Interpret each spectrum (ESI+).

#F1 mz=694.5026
(553.4811,10000) "C34H65O5+" / (95.0853,1300) "C7H11+" / (353.2649,1129) / (253.2242,826) / (456.2549,692) / (83.0858,686) "C6H11+" / (466.3452,654) / (150.9347,638) / (81.0700,606) "C6H9+" / (219.1958,569) "C12H27O3+" / (79.9386,553).
Best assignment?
[M+NH4]+ of C36H69O9P; a weak lead is CCCCCCC=CCCCCCCCCCC(=O)OC(COC(=O)CCCCCCCCCCCC)COP(=O)(O)OCCO or something close to it. Class: Glycerophospholipids. (p = 0.51). RT 255 s.
Structure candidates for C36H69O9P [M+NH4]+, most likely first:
  CCCCCCC=CCCCCCCCCCC(=O)OC(COC(=O)CCCCCCCCCCCC)COP(=O)(O)OCCO: 20%
  other: 80%

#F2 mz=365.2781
(365.2773,10000) "C19H38N2NaO3+ (precursor)" / (319.1430,4275) / (307.2710,4216) "C17H36N2NaO+ (C2H2O2 lost)" / (301.1312,3706) / (262.2142,3455) "C15H29NNaO+" / (126.0526,3157) "C4H9NNaO2+" / (240.2324,2269) "C15H30NO+" / (283.1213,1208) / (237.1675,572) / (262.0162,505) / (184.1092,323) / (265.1096,312) / (120.1544,274).
What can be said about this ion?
Ion formula probably C19H38N2NaO3+. (p = 0.67). RT 256 s.

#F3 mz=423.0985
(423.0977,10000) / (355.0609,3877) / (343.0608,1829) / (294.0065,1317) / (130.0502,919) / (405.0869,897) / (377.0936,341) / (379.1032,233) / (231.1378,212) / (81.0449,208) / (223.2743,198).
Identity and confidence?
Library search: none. Candidate ion formulas, none certain: C20H20N2NaO5S+ (score 0.13, explains 89%). Precursor loses H2O to 405.0869. Small ions: 130.0502 C5H8NO3+, 81.0449 C4H5N2+. RT 257 s.

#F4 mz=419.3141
(149.0235,10000) "C8H5O3+" / (85.1014,4915) "C6H13+" / (142.1232,2563) / (226.2171,735) / (90.9767,721) / (350.8903,593) / (210.9550,520) / (214.2044,505) / (316.3324,492) / (291.9828,490) / (148.0580,478) / (115.1475,464) "C8H19+".
Identity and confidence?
Likely Diisononyl phthalate, CC(C)CCCCCCOC(=O)c1ccccc1C(=O)OCCCCCCC(C)C or a close isomer (C26H42O4, [M+H]+). Class: Benzene and substituted derivatives. (p = 0.82). RT 257 s.
Structure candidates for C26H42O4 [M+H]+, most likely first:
  Diisononyl phthalate, CC(C)CCCCCCOC(=O)c1ccccc1C(=O)OCCCCCCC(C)C: 31%
  Bis(3,5,5-trimethylhexyl) phthalate, CC(CCOC(=O)c1ccccc1C(=O)OCCC(C)CC(C)(C)C)CC(C)(C)C: 4%
  other: 65%

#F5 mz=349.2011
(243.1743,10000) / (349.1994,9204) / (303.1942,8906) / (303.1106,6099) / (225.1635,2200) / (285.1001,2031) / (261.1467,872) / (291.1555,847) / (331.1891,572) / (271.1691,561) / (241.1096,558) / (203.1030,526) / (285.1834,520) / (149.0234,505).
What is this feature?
Composition C20H29O5+; not identified further. A better scan would help confirm this. RT 264 s.

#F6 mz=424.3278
(157.1225,10000) "C9H17O2+" / (99.0805,3386) "C6H11O+" / (115.0754,2749) "C6H11O2+" / (117.0909,1035) "C6H13O2+" / (407.3029,900) / (81.0703,595) "C6H9+" / (101.0964,544) "C6H13O+" / (91.9267,465) / (410.6556,458) / (296.9476,429).
Annotation?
Tentatively C=CCOCC(C)OCC(C)OCC(C)OCC(C)OCC(C)OCC(C)O (C21H42O7, [M+NH4]+). Class: Organooxygen compounds. (p = 0.62). RT 271 s.
Structure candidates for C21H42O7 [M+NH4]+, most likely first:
  C=CCOCC(C)OCC(C)OCC(C)OCC(C)OCC(C)OCC(C)O: 62%
  other: 38%

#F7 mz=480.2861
(174.1279,10000) "C12H16N+" / (140.1435,9512) "C9H18N+" / (287.2115,8042) "C18H27N2O+" / (315.2065,2339) "C19H27N2O2+" / (367.2012,1790) "C22H27N2O3+" / (120.0812,520) "C8H10N+" / (287.1791,263).
What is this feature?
Ion C28H38N3O4+, likely [M+H]+ of C28H37N3O4; structure open. Class: Carboxylic acids and derivatives. (p = 0.85). RT 274 s.

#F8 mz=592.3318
(227.1279,10000) "C12H19O4+" / (387.2035,3608) "C19H31O8+" / (189.1121,3105) "C9H17O4+" / (539.2829,2131) "C28H43O10+ (2 H2O + NH3 lost)" / (397.2217,1875) "C21H33O7+" / (125.0959,1830) "C8H13O+" / (415.2338,1802) "C21H35O8+" / (557.2978,1761) "C28H45O11+ (H2O + NH3 lost)" / (213.1118,1697) "C11H17O4+" / (97.1014,1543) "C7H13+" / (369.1900,1069) "C19H29O7+" / (401.2183,1050) "C20H33O8+" / (199.0966,1030) "C10H15O4+" / (143.0705,900) "C7H11O3+".
What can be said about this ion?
Ion formula probably C28H50NO12+. RT 274 s.

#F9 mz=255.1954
(238.0813,10000) / (237.1851,6719) "C15H25O2+ (H2O lost)" / (191.1795,4389) "C14H23+ (CH2O2 + H2O lost)" / (121.1012,4073) "C9H13+" / (109.1014,4046) "C8H13+" / (95.0855,2832) "C7H11+" / (219.1751,2805) "C15H23O+ (2 H2O lost)" / (107.0859,2268) "C8H11+" / (179.1428,2084) "C12H19O+ (C3H8O2 lost)" / (137.0960,2062) "C9H13O+" / (135.1166,2020) "C10H15+" / (161.1324,1939) "C12H17+ (C3H10O3 lost)" / (177.1640,1927) "C13H21+ (C2H6O3 lost)" / (123.0803,1874) "C8H11O+".
Annotation?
Composition C15H27O3+; not identified further. (p = 1.00). RT 275 s.

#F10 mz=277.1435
(149.0235,10000) "C8H5O3+" / (175.0756,1128) "C11H11O2+" / (203.0703,1099) "C12H11O3+ (C4H10O lost)" / (277.1429,591) "C16H21O4+ (precursor)" / (260.0653,336) / (235.1686,253) / (161.0599,235).
Identity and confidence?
Ion C16H21O4+, likely [M+H]+ of C16H20O4; structure open. (p = 0.70). RT 275 s.

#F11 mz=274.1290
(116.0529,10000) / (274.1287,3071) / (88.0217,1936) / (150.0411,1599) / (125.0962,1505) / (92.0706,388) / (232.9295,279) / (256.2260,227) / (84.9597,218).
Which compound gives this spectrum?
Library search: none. Candidate ion formulas, none certain: C13H24NOS2+ (score 0.66, explains 73%). Top candidate: [M+H]+ of C13H23NOS2. If C13H24NOS2+: main product ions: 150.0411 C5H12NS2+, 125.0962 C8H13O+, 116.0529 C5H10NS+, 88.0217 C3H6NS+. RT 282 s.

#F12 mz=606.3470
(227.1281,10000) "C12H19O4+" / (401.2166,5366) "C20H33O8+" / (189.1122,3987) "C9H17O4+" / (213.1121,3862) "C11H17O4+" / (383.2070,3862) "C20H31O7+" / (125.0962,3762) "C8H13O+" / (415.2325,3477) "C21H35O8+" / (553.3004,3206) "C29H45O10+ (2 H2O + NH3 lost)" / (571.3103,3047) "C29H47O11+ (H2O + NH3 lost)" / (97.1013,2488) "C7H13+" / (175.0965,2151) "C8H15O4+" / (397.2230,2122) "C21H33O7+" / (83.0856,2098) "C6H11+" / (153.0909,1550) "C9H13O2+".
Identity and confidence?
Ion formula probably C29H52NO12+. RT 284 s.

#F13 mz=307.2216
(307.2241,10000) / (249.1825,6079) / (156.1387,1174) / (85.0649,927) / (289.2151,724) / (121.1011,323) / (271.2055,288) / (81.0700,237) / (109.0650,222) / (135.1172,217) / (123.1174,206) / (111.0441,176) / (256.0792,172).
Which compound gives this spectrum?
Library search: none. Formula: undetermined. Small ions: 156.1387 C9H18NO+, 121.1011 C9H13+, 85.0649 C5H9O+. RT 287 s.

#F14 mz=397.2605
(106.0653,10000) "C7H8N+" / (298.1906,8657) "C18H24N3O+ (C5H9NO lost)" / (324.1708,3140) "C19H22N3O2+ (C4H11N lost)" / (132.0445,2725) "C8H6NO+" / (379.3151,1219) / (225.1030,605) "C14H13N2O+" / (205.1338,477) "C12H17N2O+" / (199.1231,244).
What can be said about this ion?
Tentatively CCCCNC(=O)Nc1ccc(Cc2ccc(NC(=O)NCCCC)cc2)cc1 (C23H32N4O2, [M+H]+). Class: Benzene and substituted derivatives. (p = 0.52). RT 288 s.
Structure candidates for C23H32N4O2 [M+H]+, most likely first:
  CCCCNC(=O)Nc1ccc(Cc2ccc(NC(=O)NCCCC)cc2)cc1: 52%
  CC(C)CNC(=O)Nc1ccc(Cc2ccc(NC(=O)NCC(C)C)cc2)cc1: 13%
  other: 35%

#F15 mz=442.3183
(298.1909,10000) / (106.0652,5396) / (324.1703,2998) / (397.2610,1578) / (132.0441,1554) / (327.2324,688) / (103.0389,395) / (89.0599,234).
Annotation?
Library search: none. Formula: undetermined. Precursor loses C2H7N to 397.2610. Small ions: 106.0652 C7H8N+. RT 289 s.

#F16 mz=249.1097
(249.1097,10000) "C12H18NaO4+ (precursor)" / (161.0962,2424) "C11H13O+ (CH5NaO3 lost)" / (175.1479,812) / (133.1012,550) "C10H13+" / (189.1635,326) / (87.0441,259) "C4H7O2+" / (176.1197,253) / (231.1386,252) / (150.0675,235) / (231.1751,225) / (119.0857,211) "C9H11+" / (109.1012,205) "C8H13+" / (121.1011,197) "C9H13+" / (203.1803,171).
What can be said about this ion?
Ion formula probably C12H18NaO4+. A better scan would help confirm this. (p = 0.72). RT 290 s.

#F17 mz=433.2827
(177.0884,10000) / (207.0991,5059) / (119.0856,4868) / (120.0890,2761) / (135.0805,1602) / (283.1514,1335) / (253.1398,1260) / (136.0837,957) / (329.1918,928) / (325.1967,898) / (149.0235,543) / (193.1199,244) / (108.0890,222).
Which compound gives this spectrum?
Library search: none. Formula: undetermined. Small ions: 135.0805 C9H11O+, 119.0856 C9H11+. RT 290 s.

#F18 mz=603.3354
(227.1278,10000) "C12H19O4+" / (189.1120,7207) "C9H17O4+" / (415.2329,6631) "C21H35O8+" / (397.2225,6567) "C21H33O7+" / (125.0961,5767) "C8H13O+" / (97.1014,4004) "C7H13+" / (153.0912,2615) "C9H13O2+" / (567.3123,2437) / (89.0598,2028) "C4H9O2+" / (171.1017,1775) "C9H15O3+" / (83.0858,1412) "C6H11+" / (549.3060,1300) "C30H45O9+ (3 H2O lost)" / (585.3224,1276) / (379.2109,674) "C21H31O6+".
What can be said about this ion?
Ion formula probably C30H51O12+. RT 292 s.

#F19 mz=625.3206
(625.3177,10000) "C30H50NaO12+ (precursor)" / (437.2142,2192) "C21H34NaO8+" / (89.0597,1276) "C4H9O2+" / (211.0942,1150) "C9H16NaO4+" / (133.0862,507) "C6H13O3+" / (227.1285,479) "C12H19O4+" / (102.0678,350) / (264.1532,327) / (125.0962,303) "C8H13O+" / (150.1221,296) / (254.1931,293) / (219.2311,282) / (352.7234,254).
Annotation?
Ion formula probably C30H50NaO12+. RT 292 s.

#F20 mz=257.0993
(240.0968,10000) "C16H16S+•" / (257.0993,9160) "C16H17OS+ (precursor)" / (211.0575,1263) "C14H11S+ (C2H6O lost)" / (225.0733,1200) "C15H13S+ (CH4O lost)" / (198.0502,269).
What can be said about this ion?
Ion C16H17OS+, likely [M+H]+ of C16H16OS; structure open. (p = 0.89). RT 292 s.
Structure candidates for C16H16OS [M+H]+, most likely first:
  3-ethyl-8-methyl-6H-benzo[c]thiochromene 5-oxide, CCc1ccc2c(c1)S(=O)Cc1cc(C)ccc1-2: 4%
  2,9,9-trimethylthioxanthene 10-oxide, Cc1ccc2c(c1)C(C)(C)c1ccccc1S2=O: 3%
  CCc1ccc2c(c1)S(=O)c1cc(CC)ccc1-2 (in silico): 3%
  other: 90%

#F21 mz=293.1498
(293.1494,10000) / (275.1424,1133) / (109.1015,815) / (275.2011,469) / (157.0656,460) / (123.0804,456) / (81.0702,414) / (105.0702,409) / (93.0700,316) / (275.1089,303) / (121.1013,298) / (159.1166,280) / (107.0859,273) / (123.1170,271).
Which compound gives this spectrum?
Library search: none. Formula: undetermined. Small ions: 159.1166 C12H15+, 123.1170 C9H15+, 121.1013 C9H13+, 109.1015 C8H13+, 107.0859 C8H11+, 105.0702 C8H9+, 93.0700 C7H9+, 81.0702 C6H9+. RT 294 s.

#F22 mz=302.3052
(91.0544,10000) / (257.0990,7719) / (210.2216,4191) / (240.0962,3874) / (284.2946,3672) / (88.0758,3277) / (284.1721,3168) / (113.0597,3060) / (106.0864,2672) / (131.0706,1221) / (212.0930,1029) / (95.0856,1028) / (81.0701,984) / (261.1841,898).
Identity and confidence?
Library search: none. Formula: undetermined. Precursor loses H2O to 284.2946. Small ions: 106.0864 C4H12NO2+, 95.0856 C7H11+, 91.0544 C7H7+, 88.0758 C4H10NO+, 81.0701 C6H9+. RT 296 s.

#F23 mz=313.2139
(267.2108,10000) "C20H27+ (CH2O2 lost)" / (100.0758,8257) / (225.1643,4285) "C17H21+ (C4H8O2 lost)" / (211.1488,4263) "C16H19+" / (313.2154,3477) "C21H29O2+ (precursor)" / (147.1167,3240) "C11H15+" / (169.1018,2124) "C13H13+" / (295.2271,2026) / (95.0855,1719) "C7H11+" / (295.1683,1653) / (268.2638,1512) / (277.2160,1343) / (109.1015,1281) "C8H13+" / (115.0751,1240) "C6H11O2+".
Identity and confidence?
Ion formula probably C21H29O2+. (p = 0.77). RT 298 s.

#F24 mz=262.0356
(262.0355,10000) "C13H12NOS2+ (precursor)" / (247.0122,3914) "C12H9NOS2+•" / (214.0326,248) "C12H8NOS+ (CH4S lost)" / (244.2136,229) / (90.9768,84).
Annotation?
Ion formula probably C13H12NOS2+. (p = 0.73). RT 300 s.

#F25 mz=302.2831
(302.2831,10000) "C21H36N+ (precursor)" / (91.0544,3435) "C7H7+" / (210.2219,1930) "C14H28N+ (C7H8 lost)" / (256.1773,489) / (113.0596,464) / (131.0701,299) / (253.1427,233) / (95.0855,216) "C7H11+" / (81.0700,215) "C6H9+" / (267.1953,211) / (85.0650,205) / (211.1321,193) / (167.1059,184) / (284.1715,180).
Annotation?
Ion formula probably C21H36N+. A better scan would help confirm this. (p = 0.69). RT 300 s.
Structure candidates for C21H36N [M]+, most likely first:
  C=CCCCCCCCCCC[N+](C)(C)Cc1ccccc1 (in silico): 14%
  other: 86%

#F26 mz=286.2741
(240.2690,10000) "C16H34N+ (CH2O2 lost)" / (226.2534,2357) "C15H32N+ (C2H4O2 lost)" / (286.2744,2076) "C17H36NO2+ (precursor)" / (212.1644,1379) / (226.1315,759) / (268.1761,712) / (85.0652,638) "C5H9O+" / (83.0858,501) "C6H11+" / (86.0685,483) / (251.2009,321).
Best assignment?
Ion C17H36NO2+, likely [M+H]+ of C17H35NO2; structure open. Class: Carboxylic acids and derivatives. (p = 0.84). RT 300 s.

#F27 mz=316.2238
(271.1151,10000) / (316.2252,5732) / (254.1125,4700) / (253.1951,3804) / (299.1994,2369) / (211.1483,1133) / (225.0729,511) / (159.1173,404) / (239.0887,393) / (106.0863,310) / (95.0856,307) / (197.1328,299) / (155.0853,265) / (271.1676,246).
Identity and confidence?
Ion formula probably C18H31NNaO2+. This ion alone may not settle the call. Some main peaks are unassigned, so the spectrum may be mixed. RT 302 s.

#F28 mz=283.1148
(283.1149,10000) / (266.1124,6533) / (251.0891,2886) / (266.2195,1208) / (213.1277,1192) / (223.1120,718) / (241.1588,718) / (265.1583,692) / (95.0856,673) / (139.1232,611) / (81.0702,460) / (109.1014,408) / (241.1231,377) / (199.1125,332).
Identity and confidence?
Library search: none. Candidate ion formulas, none certain: C18H19OS+ (score 0.18, explains 69%). Precursor loses CH4O to 251.0891. Small ions: 109.1014 C8H13+, 95.0856 C7H11+, 81.0702 C6H9+. RT 304 s.

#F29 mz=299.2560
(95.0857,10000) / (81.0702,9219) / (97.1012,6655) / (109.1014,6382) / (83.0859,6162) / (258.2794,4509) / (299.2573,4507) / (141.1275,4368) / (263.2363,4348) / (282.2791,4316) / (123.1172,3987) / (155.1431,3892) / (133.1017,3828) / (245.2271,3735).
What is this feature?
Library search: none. Formula: undetermined. Small ions: 97.1012 C7H13+, 95.0857 C7H11+, 83.0859 C6H11+, 81.0702 C6H9+. RT 304 s.

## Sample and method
Organism: Amycolatopsis
Mass spectrometer: Q-Exactive
Preparation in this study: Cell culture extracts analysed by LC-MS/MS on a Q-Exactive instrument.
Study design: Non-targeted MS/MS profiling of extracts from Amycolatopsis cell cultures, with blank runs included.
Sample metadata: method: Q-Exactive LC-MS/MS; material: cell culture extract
Project: Amycolatopsis Extracts
Tags: Amycolatopsis, LC-MS/MS, extracts
